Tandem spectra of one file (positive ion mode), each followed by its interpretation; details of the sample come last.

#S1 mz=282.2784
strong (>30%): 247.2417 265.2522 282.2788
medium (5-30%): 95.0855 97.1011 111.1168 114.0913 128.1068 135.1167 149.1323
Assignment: A weak lead: FA 18:1 amide, C18H35NO, [M+H]+. It comes off at 39.9 min.
Peak assignments: 95.0855: C7H11+; 97.1011: C7H13+; 111.1168: C8H15+; 114.0913: C6H12NO+; 128.1068: C7H14NO+; 135.1167: C10H15+; 149.1323: C11H17+; 247.2417: C18H31+; 265.2522: C18H33O+; 282.2788: C18H36NO+ (precursor)

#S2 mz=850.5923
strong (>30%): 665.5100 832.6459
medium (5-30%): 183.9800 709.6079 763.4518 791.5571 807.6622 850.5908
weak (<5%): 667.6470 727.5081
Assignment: Tentative composition C48H85NO9P+. This scan alone may not settle the call. Some main peaks are unassigned, so the spectrum may be mixed. It comes off at 40.7 min.

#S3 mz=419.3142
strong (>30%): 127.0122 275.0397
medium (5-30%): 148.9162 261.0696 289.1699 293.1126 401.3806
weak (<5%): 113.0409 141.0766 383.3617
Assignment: Composition C26H43O4+; not identified further. This scan alone may not settle the call. Some main peaks are unassigned, so the spectrum may be mixed. It comes off at 39.2 min.

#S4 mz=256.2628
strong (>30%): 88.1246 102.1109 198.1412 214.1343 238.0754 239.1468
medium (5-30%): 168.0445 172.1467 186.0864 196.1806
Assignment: Unknown. It comes off at 39.7 min.

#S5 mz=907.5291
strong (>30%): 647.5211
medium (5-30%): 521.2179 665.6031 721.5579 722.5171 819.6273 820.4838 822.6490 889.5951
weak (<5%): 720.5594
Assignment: Tentative composition C49H80O13P+. This scan alone may not settle the call. It comes off at 38.8 min.
Peak assignments: 647.5211: C47H67O+; 721.5579: C43H77O8+

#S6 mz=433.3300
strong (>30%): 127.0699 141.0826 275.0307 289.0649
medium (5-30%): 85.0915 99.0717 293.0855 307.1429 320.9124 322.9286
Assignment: Tentative composition C27H45O4+. This ion alone may not settle the call. Some main peaks are unassigned, so the spectrum may be mixed. It comes off at 40.8 min.

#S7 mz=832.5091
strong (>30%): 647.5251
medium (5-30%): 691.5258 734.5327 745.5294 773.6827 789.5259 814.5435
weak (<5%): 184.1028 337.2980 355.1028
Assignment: Composition C46H75NO10P+; not identified further. This scan alone may not settle the call. It comes off at 39.1 min.
Peak assignments: 647.5251: C40H71O6+

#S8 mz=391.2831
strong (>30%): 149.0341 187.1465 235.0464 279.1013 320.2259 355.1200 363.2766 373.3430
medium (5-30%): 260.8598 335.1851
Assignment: Tentative composition C24H39O4+. This scan alone may not settle the call. Some main peaks are unassigned, so the spectrum may be mixed. It comes off at 39.7 min.

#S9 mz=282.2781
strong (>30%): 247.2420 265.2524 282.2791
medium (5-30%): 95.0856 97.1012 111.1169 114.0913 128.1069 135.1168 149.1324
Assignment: A weak lead: FA 18:1 amide, C18H35NO, [M+H]+. It comes off at 40.9 min.
Peak assignments: 95.0856: C7H11+; 97.1012: C7H13+; 111.1169: C8H15+; 114.0913: C6H12NO+; 128.1069: C7H14NO+; 135.1168: C10H15+; 149.1324: C11H17+; 247.2420: C18H31+; 265.2524: C18H33O+; 282.2791: C18H36NO+ (precursor)

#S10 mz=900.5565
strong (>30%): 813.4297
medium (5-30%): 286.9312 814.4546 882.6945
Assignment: Tentative composition C47H83NO13P+. This ion alone may not settle the call. Some main peaks are unassigned, so the spectrum may be mixed. It comes off at 39.5 min.

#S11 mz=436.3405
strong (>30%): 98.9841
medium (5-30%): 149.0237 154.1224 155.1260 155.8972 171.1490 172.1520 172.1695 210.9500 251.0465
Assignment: Tentative composition C26H46NO4+. This ion alone may not settle the call. Some main peaks are unassigned, so the spectrum may be mixed. It comes off at 40.0 min.

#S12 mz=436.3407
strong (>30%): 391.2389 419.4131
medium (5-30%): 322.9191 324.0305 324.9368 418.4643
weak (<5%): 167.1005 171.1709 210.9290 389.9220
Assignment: Tentative composition C26H46NO4+. Some main peaks are unassigned, so the spectrum may be mixed. It comes off at 39.0 min.

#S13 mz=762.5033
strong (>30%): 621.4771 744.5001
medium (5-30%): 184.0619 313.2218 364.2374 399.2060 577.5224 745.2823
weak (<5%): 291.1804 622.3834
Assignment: Composition C43H73NO8P+; not identified further. This scan alone may not settle the call. It comes off at 40.3 min.

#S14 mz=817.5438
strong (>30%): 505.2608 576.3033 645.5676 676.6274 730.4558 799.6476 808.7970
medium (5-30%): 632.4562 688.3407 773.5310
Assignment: Tentative composition C48H73N4O7+. This ion alone may not settle the call. It comes off at 40.4 min.

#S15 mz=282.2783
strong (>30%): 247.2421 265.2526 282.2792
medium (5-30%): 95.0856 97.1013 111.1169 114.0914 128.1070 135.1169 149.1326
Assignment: A weak lead: FA 18:1 amide, C18H35NO, [M+H]+. It comes off at 38.9 min.
Peak assignments: 95.0856: C7H11+; 97.1013: C7H13+; 111.1169: C8H15+; 114.0914: C6H12NO+; 128.1070: C7H14NO+; 135.1169: C10H15+; 149.1326: C11H17+; 247.2421: C18H31+; 265.2526: C18H33O+; 282.2792: C18H36NO+ (precursor)

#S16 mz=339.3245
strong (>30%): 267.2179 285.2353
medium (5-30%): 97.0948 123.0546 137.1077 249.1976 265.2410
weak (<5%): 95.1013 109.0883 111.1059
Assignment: Composition C22H43O2+; not identified further. This scan alone may not settle the call. Some main peaks are unassigned, so the spectrum may be mixed. It comes off at 39.3 min.

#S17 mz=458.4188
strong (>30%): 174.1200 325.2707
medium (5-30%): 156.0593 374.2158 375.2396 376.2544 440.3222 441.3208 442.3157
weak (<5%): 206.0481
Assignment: Composition C27H56NO4+; not identified further. This scan alone may not settle the call. Some main peaks are unassigned, so the spectrum may be mixed. It comes off at 40.2 min.

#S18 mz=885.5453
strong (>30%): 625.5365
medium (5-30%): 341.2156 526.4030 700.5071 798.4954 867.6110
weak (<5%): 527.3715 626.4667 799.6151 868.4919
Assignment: Likely formula C47H81O13P ([M+H]+, ion C47H82O13P+). Class: Glycerophospholipids. This scan alone may not settle the call. It comes off at 41.1 min.
Peak assignments: 341.2156: C15H33O8+; 625.5365: C45H69O+; 700.5071: C46H68O5+•

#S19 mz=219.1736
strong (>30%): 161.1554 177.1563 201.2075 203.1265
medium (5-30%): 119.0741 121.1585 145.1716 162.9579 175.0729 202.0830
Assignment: Tentative composition C15H23O+. This scan alone may not settle the call. Some main peaks are unassigned, so the spectrum may be mixed. It comes off at 40.6 min.

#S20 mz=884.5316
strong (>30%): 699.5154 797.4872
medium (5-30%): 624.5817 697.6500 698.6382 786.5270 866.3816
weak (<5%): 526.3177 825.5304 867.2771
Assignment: Tentative composition C46H78NO15+. This scan alone may not settle the call. It comes off at 40.1 min.

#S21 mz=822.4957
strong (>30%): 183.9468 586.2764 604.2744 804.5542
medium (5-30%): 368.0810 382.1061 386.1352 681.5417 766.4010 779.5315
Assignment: Tentative composition C48H69N3NaO7+. This scan alone may not settle the call. It comes off at 41.0 min.

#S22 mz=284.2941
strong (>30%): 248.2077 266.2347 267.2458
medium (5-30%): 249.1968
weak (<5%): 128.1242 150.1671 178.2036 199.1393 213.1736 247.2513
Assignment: Tentative composition C18H38NO+. Some main peaks are unassigned, so the spectrum may be mixed. It comes off at 38.9 min.

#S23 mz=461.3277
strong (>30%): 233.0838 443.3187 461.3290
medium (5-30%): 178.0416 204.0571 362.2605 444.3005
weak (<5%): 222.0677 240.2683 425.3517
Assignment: Neutral losses: H2O to 443.3187. Ranked ion formulas (unconfirmed): C27H46N2O2P+ 0.46; C28H46ClN2O+ 0.38. It comes off at 38.9 min.

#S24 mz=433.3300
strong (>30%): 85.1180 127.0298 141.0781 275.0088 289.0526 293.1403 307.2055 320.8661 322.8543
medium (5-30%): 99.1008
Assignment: Tentative composition C27H45O4+. This ion alone may not settle the call. Some main peaks are unassigned, so the spectrum may be mixed. It comes off at 39.8 min.

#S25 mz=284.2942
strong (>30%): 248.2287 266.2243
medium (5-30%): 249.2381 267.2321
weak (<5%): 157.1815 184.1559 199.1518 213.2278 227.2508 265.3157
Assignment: Tentative composition C18H38NO+. Some main peaks are unassigned, so the spectrum may be mixed. It comes off at 39.9 min.

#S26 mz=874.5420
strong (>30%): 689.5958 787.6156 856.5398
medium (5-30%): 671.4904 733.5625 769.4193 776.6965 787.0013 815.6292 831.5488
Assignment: Tentative composition C45H81NO13P+. This ion alone may not settle the call. It comes off at 39.5 min.

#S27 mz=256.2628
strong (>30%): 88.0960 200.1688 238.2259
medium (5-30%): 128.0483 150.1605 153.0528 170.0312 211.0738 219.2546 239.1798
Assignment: Tentative composition C16H34NO+. This scan alone may not settle the call. Some main peaks are unassigned, so the spectrum may be mixed. It comes off at 40.7 min.

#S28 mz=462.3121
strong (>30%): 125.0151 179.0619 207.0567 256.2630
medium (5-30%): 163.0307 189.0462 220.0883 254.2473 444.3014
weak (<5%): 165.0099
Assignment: Ranked ion formulas (unconfirmed): C27H45NO3P+ 0.85; C28H45ClNO2+ 0.15. If right, neutral C27H44NO3P, [M+H]+. It comes off at 40.0 min.

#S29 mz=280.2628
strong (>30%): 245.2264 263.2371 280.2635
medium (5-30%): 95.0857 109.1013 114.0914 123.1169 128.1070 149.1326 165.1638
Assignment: Likely formula C18H33NO ([M+H]+, ion C18H34NO+). Class: Fatty Acyls. It comes off at 40.4 min.
Peak assignments: 95.0857: C7H11+; 109.1013: C8H13+; 114.0914: C6H12NO+; 123.1169: C9H15+; 128.1070: C7H14NO+; 149.1326: C11H17+; 165.1638: C12H21+; 245.2264: C18H29+; 263.2371: C18H31O+; 280.2635: C18H34NO+ (precursor)

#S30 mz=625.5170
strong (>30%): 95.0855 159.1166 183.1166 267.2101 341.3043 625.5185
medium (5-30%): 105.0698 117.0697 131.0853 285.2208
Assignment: Likely formula C41H70O5 ([M+H-H2O]+, ion C41H69O4+). Class: Glycerolipids. It comes off at 40.8 min.
Peak assignments: 95.0855: C7H11+; 105.0698: C8H9+; 117.0697: C9H9+; 131.0853: C10H11+; 159.1166: C12H15+; 183.1166: C14H15+; 267.2101: C20H27+; 285.2208: C20H29O+; 341.3043: C21H41O3+; 625.5185: C41H69O4+ (precursor)

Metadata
Source: Mus musculus
Acquired on: LTQ Orbitrap Velos
Study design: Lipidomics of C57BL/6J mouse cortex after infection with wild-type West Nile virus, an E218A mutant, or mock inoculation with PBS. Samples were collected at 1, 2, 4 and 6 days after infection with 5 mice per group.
Extract: MPLEx chloroform/methanol, lipid phase
Strain: C57BL/6J
Material: brain cortex
Treatment: West Nile virus E218A mutant
Time: 6 days
Method: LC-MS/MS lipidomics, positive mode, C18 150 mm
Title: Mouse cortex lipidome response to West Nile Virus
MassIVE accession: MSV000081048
